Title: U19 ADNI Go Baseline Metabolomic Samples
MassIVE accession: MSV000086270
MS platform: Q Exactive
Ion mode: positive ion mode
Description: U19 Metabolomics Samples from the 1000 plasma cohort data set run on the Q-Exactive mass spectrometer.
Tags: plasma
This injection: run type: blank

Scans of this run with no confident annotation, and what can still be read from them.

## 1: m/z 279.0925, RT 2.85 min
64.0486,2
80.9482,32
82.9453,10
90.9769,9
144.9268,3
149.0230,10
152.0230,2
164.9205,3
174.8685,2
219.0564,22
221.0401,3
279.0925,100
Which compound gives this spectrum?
Best ion formula, uncertain: C18H16OP+. A better scan would help confirm this.

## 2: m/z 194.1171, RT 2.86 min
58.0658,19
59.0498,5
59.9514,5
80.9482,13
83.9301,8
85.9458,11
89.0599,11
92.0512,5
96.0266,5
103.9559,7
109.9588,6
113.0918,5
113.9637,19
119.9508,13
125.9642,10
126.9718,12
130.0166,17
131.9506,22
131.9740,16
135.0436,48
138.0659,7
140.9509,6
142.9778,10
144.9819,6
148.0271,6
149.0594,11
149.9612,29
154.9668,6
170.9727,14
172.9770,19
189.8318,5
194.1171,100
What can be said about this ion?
Ion formula C11H16NO2+; adduct and structure open. A better scan would help confirm this. Some main peaks are unassigned, so the spectrum may be mixed.

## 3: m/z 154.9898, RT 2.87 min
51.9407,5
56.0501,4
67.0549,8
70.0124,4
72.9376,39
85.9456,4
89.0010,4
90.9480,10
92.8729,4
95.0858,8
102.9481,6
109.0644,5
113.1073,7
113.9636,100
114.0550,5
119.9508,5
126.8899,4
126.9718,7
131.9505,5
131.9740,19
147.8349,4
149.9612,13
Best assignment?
Reads as inorganic or metal-containing ion. Confidence 0.80.

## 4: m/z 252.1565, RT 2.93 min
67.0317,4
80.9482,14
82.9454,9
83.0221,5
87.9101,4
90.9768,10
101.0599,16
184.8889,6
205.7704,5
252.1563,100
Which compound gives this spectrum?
Ion formula C12H23NNaO3+; adduct and structure open. This ion alone may not settle the call.

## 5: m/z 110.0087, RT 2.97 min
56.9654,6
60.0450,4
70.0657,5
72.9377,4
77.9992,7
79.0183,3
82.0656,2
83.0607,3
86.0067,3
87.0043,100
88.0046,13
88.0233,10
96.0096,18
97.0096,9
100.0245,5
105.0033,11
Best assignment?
Probably not a sample metabolite as such: magnesium adduct ion, MgC3H4NO2+. Confidence 0.94.

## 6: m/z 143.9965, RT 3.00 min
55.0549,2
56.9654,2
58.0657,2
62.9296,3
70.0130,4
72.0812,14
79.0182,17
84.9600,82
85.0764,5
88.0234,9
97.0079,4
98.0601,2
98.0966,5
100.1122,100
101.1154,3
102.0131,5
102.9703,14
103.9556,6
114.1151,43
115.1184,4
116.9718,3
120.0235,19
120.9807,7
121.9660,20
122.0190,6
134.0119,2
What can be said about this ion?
Fragments with one fitting formula: 79.0182 C5H3O+. No formula scored well. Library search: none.

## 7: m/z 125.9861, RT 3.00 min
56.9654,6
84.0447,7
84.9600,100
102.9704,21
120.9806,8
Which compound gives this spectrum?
Probably not a sample metabolite as such: calcium adduct ion, CaC3H4NO2+. Confidence 0.65.

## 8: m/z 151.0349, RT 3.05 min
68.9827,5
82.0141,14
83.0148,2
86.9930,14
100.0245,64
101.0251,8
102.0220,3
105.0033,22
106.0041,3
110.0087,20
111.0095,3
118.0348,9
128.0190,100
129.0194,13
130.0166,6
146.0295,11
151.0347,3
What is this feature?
Probably not a sample metabolite as such: magnesium adduct ion, MgC5H7N2O2+. Confidence 0.79.
